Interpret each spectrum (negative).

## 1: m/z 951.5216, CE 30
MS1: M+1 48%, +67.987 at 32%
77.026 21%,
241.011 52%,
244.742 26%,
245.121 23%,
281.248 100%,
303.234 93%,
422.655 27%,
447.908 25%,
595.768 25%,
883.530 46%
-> Best ion formula, uncertain: C48H81NaO15P-. This ion alone may not settle the call. Retention time: 14.7 min.

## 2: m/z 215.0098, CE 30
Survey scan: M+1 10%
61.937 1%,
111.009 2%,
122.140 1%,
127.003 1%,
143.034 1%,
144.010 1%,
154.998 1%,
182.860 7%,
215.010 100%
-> Best ion formula, uncertain: C10H3N2O4-. This scan alone may not settle the call. Retention time: 14.7 min.

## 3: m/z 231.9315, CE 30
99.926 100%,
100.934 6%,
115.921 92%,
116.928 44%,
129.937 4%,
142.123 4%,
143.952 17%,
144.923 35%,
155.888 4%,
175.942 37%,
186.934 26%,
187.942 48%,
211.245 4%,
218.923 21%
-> Likely inorganic or metal-containing ion. Estimated probability 0.80. Retention time: 14.7 min.

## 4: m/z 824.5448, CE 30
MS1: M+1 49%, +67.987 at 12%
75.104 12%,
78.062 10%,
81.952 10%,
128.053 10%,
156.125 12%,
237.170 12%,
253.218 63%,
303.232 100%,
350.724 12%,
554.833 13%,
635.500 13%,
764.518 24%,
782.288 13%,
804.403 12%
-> Composition C45H79NO10P-; not identified further. Retention time: 14.8 min.

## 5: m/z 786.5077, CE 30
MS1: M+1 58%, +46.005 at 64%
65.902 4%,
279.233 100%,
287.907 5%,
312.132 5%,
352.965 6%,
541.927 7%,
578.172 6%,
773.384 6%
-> Probably PE 40:8, C45H74NO8P, as [M-H]-. Estimated probability 0.81. Retention time: 14.8 min.
Fragment ions: 279.233 C18H31O2-

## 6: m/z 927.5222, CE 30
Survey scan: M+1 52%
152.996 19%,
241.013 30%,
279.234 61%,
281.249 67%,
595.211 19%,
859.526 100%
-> Best ion formula, uncertain: C46H81NaO15P-. This ion alone may not settle the call. Retention time: 14.8 min.

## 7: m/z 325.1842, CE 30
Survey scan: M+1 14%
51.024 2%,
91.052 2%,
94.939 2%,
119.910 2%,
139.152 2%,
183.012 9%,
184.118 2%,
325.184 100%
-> Ion C18H29O3S-, likely [M-H]- of C18H30O3S; structure open. Class: Benzene and substituted derivatives. This scan alone may not settle the call. Estimated probability 0.72. Retention time: 14.9 min.
Fragment ions: 51.024 C4H3-; 183.012 C8H7O3S-; 325.184 C18H29O3S- (precursor)
Structure candidates for C18H30O3S [M-H]-, most likely first: Dodecylbenzenesulfonic acid, CCCCCCCCCCCCc1ccc(S(=O)(=O)O)cc1 0.23; 4-dodecan-3-ylbenzenesulfonic acid, CCCCCCCCCC(CC)c1ccc(S(=O)(=O)O)cc1 0.07; 2-dodecylbenzenesulfonic acid, CCCCCCCCCCCCc1ccccc1S(=O)(=O)O 0.03; other 0.67

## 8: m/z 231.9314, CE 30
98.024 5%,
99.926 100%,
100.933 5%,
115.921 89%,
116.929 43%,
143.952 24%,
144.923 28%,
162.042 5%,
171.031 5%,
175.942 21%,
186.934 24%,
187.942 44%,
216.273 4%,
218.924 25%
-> Likely inorganic or metal-containing ion. Estimated probability 0.80. Retention time: 14.9 min.

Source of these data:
MS platform: Thermo Q Exactive Orbitrap
Preparation in this study: Heart tissue (15 mg) extracted with 90% isopropanol, dried, reconstituted in acetonitrile/isopropanol/water with Splash Lipidomix standards. C18 reversed-phase UHPLC, Q Exactive Orbitrap, data-dependent MS/MS, positive and negative mode in separate runs.
Method: negative mode
Run type: pooled QC
Sample metadata: chromatography: Reversed phase; Imtakt Cadenza CD-C18 (150 x 2.1mm, 3um); sample source: Heart; genotype: CHCHD10 S55L Het
Study: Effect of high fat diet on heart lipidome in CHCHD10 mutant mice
